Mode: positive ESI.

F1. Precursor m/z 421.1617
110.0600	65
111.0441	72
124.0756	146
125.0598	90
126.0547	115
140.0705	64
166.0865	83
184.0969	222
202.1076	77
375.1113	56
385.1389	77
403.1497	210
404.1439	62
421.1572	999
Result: Candidate ion formulas, none certain: C20H25N2O8+ (87% of fragment height). The first would be C20H24N2O8 as [M+H]+. Assuming C20H25N2O8+: main product ions: 403.1497 C20H23N2O7+, 385.1389 C20H21N2O6+, 202.1076 C9H16NO4+, 184.0969 C9H14NO3+, 166.0865 C9H12NO2+, 140.0705 C7H10NO2+, 126.0547 C6H8NO2+, 125.0598 C7H9O2+, 124.0756 C7H10NO+, 111.0441 C6H7O2+, 110.0600 C6H8NO+. Retention time: 2.5 min.

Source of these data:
Source given for the study: environmental samples
Instrument: Q Exactive
Preparation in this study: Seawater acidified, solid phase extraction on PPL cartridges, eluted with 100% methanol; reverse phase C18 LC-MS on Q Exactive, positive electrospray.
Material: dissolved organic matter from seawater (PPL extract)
Extract: solid phase extraction (PPL), methanol
Method: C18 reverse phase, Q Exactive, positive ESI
Dataset: Lab ETNP 2017 and 2018
Accession: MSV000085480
